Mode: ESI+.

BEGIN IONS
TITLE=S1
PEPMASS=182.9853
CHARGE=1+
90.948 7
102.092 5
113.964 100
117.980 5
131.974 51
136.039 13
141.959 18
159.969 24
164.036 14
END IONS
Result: Likely inorganic or metal-containing ion. Retention time: 44 s.

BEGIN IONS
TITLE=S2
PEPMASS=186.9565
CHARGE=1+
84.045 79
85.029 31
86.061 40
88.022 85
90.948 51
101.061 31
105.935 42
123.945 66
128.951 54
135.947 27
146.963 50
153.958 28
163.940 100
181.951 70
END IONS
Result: Likely inorganic or metal-containing ion. Retention time: 86 s.

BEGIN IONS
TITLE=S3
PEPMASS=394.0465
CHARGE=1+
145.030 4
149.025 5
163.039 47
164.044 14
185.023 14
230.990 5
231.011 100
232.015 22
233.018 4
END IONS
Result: Tentatively 2-O-Caffeoylhydroxycitric acid, O=C(O)CC(O)(C(=O)O)C(OC(=O)C=Cc1ccc(O)c(O)c1)C(=O)O (C15H14O11, [M+Na]+). The selected precursor is its M+1 isotope peak. Retention time: 88 s.

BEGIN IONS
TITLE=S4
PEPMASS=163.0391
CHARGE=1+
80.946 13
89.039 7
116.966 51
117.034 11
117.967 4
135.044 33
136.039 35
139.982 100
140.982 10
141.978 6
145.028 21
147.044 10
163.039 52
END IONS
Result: Tentative composition C9H7O3+. May be an in-source fragment. Some main peaks are unassigned, so the spectrum may be mixed. Retention time: 38 s.

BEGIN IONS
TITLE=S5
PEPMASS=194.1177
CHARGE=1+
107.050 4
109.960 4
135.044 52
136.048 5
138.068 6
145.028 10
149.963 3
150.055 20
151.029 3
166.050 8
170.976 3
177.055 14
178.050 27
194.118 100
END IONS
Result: Tentative composition C11H16NO2+. Retention time: 73 s.
Peak assignments: 107.050: C7H7O+ (loss of C4H9NO); 135.044: C8H7O2+ (loss of C3H9N); 138.068: C8H10O2+•; 150.055: C8H8NO2+ (loss of C3H8); 194.118: precursor

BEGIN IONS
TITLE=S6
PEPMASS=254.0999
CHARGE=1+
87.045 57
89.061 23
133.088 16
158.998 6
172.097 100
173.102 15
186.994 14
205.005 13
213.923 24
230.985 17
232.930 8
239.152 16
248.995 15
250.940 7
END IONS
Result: Ion C10H17NNaO5+, likely [M+Na]+ of C10H17NO5; structure open. Retention time: 42 s.
Possible structures for C10H17NO5 [M+Na]+ (probability): 2-[acetyl(2-acetyloxyethyl)amino]ethyl acetate, CC(=O)OCCN(CCOC(C)=O)C(C)=O 45%; other 55%
Peak assignments: 87.045: C4H7O2+ (loss of C6H10NNaO3); 172.097: C8H14NO3+ (loss of C2H3NaO2)

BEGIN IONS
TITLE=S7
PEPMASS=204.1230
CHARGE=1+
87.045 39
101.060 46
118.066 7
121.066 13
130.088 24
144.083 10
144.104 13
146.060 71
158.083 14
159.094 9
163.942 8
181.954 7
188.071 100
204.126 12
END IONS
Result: Tentative composition C9H18NO4+. Some main peaks are unassigned, so the spectrum may be mixed. Retention time: 60 s.

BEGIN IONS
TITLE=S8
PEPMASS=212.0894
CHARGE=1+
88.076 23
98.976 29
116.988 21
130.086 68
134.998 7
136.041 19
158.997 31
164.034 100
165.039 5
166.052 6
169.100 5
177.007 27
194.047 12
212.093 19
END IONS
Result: Tentative composition C8H15NNaO4+. Some main peaks are unassigned, so the spectrum may be mixed. Retention time: 50 s.

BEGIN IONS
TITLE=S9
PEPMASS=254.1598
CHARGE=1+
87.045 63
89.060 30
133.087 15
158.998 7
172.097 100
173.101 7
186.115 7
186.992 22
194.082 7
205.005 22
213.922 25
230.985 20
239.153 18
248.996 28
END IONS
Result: Tentative composition C10H24NO6+. Retention time: 40 s.
Peak assignments: 87.045: C4H7O2+ (loss of C6H17NO4); 89.060: C4H9O2+ (loss of C6H15NO4); 172.097: C8H14NO3+ (loss of C2H10O3)

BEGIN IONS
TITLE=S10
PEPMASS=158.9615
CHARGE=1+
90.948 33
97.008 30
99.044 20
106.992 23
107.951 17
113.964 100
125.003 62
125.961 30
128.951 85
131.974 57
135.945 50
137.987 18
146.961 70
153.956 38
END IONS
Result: Likely inorganic or metal-containing ion. Retention time: 80 s.

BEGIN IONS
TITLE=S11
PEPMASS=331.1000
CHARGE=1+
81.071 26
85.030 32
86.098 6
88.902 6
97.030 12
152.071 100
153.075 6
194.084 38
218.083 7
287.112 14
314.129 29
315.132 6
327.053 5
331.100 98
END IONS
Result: Composition C12H20NaO9+; not identified further. A better scan would help confirm this. Retention time: 65 s.

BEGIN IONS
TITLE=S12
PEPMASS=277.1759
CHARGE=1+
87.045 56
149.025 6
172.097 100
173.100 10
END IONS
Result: Tentative composition C12H25N2O5+. Retention time: 37 s.
Peak assignments: 87.045: C4H7O2+ (loss of C8H18N2O3); 172.097: C8H14NO3+ (loss of C4H11NO2)

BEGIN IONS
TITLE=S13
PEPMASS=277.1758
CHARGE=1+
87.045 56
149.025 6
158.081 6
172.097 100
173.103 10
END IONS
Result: Tentative composition C12H25N2O5+. Retention time: 90 s.
Peak assignments: 87.045: C4H7O2+ (loss of C8H18N2O3); 158.081: C7H12NO3+ (loss of C5H13NO2); 172.097: C8H14NO3+ (loss of C4H11NO2)

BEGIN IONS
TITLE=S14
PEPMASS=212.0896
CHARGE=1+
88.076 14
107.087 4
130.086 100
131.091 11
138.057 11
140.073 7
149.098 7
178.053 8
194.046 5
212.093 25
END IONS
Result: Tentative composition C8H15NNaO4+. Retention time: 83 s.
Possible structures for C8H15NO4 [M+Na]+ (probability): CC(=O)OCCN(CCO)C(C)=O (in silico) 14%; other 86%
Peak assignments: 88.076: C4H10NO+ (loss of C4H5NaO3); 107.087: C8H11+ (loss of H4NNaO4); 130.086: C6H12NO2+ (loss of C2H3NaO2)

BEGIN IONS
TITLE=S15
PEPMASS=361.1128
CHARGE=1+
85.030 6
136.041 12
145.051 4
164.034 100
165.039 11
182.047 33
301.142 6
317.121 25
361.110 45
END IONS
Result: Tentative composition C13H22NaO10+. A better scan would help confirm this. Some main peaks are unassigned, so the spectrum may be mixed. Retention time: 47 s.

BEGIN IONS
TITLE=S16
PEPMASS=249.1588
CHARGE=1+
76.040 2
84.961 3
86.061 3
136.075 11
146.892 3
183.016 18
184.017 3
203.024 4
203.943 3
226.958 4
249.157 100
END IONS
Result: Tentative composition C12H22N2NaO2+. Another ion of the same compound would help confirm this. Retention time: 57 s.

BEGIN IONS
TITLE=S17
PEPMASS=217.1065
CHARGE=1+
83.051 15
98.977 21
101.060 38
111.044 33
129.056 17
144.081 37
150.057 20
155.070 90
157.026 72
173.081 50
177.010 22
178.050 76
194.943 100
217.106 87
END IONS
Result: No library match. No confident formula. Low-mass fragments fit 101.060 C5H9O2+. Retention time: 88 s.

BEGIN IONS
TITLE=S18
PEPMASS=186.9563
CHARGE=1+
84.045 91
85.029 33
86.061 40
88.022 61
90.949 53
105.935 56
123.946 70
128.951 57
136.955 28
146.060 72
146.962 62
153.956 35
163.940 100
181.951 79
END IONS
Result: Likely inorganic or metal-containing ion. Retention time: 55 s.

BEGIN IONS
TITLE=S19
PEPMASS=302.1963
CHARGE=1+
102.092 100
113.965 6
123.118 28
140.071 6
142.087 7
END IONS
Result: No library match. Candidate ion formulas, none certain: C15H28NO5+, score 0.54. Top candidate: [M+H]+ of C15H27NO5. If C15H28NO5+: main product ions: 142.087 C7H12NO2+, 140.071 C7H10NO2+, 102.092 C5H12NO+. Retention time: 53 s.

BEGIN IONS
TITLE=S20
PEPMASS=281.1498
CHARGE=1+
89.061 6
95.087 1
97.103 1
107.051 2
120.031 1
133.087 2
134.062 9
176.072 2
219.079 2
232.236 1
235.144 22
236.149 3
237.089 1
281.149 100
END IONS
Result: Tentative composition C14H21N2O4+. A better scan would help confirm this. Retention time: 42 s.
Peak assignments: 95.087: C7H11+ (loss of C7H10N2O4); 176.072: C10H10NO2+ (loss of C4H11NO2); 235.144: C13H19N2O2+ (loss of CH2O2); 237.089: C11H13N2O4+ (loss of C3H8); 281.149: precursor

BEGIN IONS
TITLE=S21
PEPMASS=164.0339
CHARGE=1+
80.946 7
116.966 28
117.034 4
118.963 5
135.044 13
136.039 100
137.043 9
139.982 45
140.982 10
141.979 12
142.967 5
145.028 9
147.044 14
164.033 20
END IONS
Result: Tentative composition C8H6NO3+. Retention time: 55 s.

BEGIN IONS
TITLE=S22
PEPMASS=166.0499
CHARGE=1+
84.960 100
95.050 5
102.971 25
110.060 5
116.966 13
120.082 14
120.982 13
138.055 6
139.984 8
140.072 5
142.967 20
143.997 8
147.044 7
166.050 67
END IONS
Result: Likely metal adduct ion. Retention time: 47 s.

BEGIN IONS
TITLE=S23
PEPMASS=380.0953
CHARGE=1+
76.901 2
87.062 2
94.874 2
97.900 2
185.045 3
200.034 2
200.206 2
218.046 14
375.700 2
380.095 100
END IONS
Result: [M+Na]+ of C15H19NO9; a weak lead is HMBOA + O-Hex, COc1ccc2c(c1)OC(OC1OC(CO)C(O)C(O)C1O)C(=O)N2 or something close to it. A better scan would help confirm this. Retention time: 89 s.
Possible structures for C15H19NO9 [M+Na]+ (probability): HMBOA + O-Hex, COc1ccc2c(c1)OC(OC1OC(CO)C(O)C(O)C1O)C(=O)N2 66%; cyclo-dopa 5-O-glucoside, O=C(O)C1Cc2cc(OC3OC(CO)C(O)C(O)C3O)c(O)cc2N1 7%; O=C1Nc2ccc(CO)cc2OC1OC1OC(CO)C(O)C(O)C1O 3%; other 24%
Peak assignments: 185.045: C8H9O5+ (loss of C7H10NNaO4); 218.046: C11H8NO4+ (loss of C4H11NaO5); 380.095: precursor

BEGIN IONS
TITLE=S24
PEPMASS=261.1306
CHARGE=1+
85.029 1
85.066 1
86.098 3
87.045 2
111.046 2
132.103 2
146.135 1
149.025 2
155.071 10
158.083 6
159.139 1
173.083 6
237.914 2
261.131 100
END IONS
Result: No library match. No confident formula. Low-mass fragments fit 159.139 C9H19O2+. Retention time: 43 s.

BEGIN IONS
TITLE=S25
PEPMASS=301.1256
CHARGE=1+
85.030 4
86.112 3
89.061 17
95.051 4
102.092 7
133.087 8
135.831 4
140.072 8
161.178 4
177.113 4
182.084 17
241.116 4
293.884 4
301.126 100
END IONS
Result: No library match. No confident formula. Low-mass fragments fit 133.087 C6H13O3+, 85.030 C4H5O2+. Retention time: 63 s.

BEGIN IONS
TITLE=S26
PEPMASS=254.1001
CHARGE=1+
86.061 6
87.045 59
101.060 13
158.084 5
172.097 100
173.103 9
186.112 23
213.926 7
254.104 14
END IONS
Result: Tentatively 2-[acetyl(2-acetyloxyethyl)amino]ethyl acetate, CC(=O)OCCN(CCOC(C)=O)C(C)=O (C10H17NO5, [M+Na]+). Class: Carboxylic acids and derivatives. Retention time: 92 s.
Possible structures for C10H17NO5 [M+Na]+ (probability): 2-[acetyl(2-acetyloxyethyl)amino]ethyl acetate, CC(=O)OCCN(CCOC(C)=O)C(C)=O 64%; other 36%
Peak assignments: 87.045: C4H7O2+ (loss of C6H10NNaO3); 101.060: C5H9O2+ (loss of C5H8NNaO3); 172.097: C8H14NO3+ (loss of C2H3NaO2); 186.112: C9H16NO3+ (loss of CHNaO2)

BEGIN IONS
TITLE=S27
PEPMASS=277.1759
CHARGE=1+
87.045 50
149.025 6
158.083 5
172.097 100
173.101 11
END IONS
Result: Tentative composition C12H25N2O5+. Retention time: 67 s.
Peak assignments: 87.045: C4H7O2+ (loss of C8H18N2O3); 172.097: C8H14NO3+ (loss of C4H11NO2)

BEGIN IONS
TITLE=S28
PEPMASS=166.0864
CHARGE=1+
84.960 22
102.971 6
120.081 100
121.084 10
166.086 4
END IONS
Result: Likely Phenylalanine, NC(Cc1ccccc1)C(=O)O (C9H11NO2, [M+H]+). Class: Carboxylic acids and derivatives. Retention time: 39 s.
Possible structures for C9H11NO2 [M+H]+ (probability): Phenylalanine, NC(Cc1ccccc1)C(=O)O 88%; other 12%
Peak assignments: 120.081: C8H10N+ phenylalanine immonium; 166.086: precursor

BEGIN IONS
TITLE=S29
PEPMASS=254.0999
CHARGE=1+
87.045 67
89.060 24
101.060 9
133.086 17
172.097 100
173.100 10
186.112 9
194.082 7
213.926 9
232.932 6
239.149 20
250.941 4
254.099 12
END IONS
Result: Ion C10H17NNaO5+, likely [M+Na]+ of C10H17NO5; structure open. A better scan would help confirm this. Retention time: 64 s.
Possible structures for C10H17NO5 [M+Na]+ (probability): 2-[acetyl(2-acetyloxyethyl)amino]ethyl acetate, CC(=O)OCCN(CCOC(C)=O)C(C)=O 29%; other 71%
Peak assignments: 87.045: C4H7O2+ (loss of C6H10NNaO3); 89.060: C4H9O2+ (loss of C6H8NNaO3); 101.060: C5H9O2+ (loss of C5H8NNaO3); 133.086: C6H13O3+ (loss of C4H4NNaO2); 172.097: C8H14NO3+ (loss of C2H3NaO2); 186.112: C9H16NO3+ (loss of CHNaO2); 194.082: C10H12NO3+ (loss of H5NaO2); 254.099: precursor

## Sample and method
Source: Zea mays
MS platform: Q-Exactive
Study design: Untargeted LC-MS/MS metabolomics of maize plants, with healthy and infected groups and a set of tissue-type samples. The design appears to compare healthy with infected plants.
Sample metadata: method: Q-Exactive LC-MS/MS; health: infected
Project: 3D-Maize I
Tags: Maize, Metabolomics, LC-MS/MS
Repository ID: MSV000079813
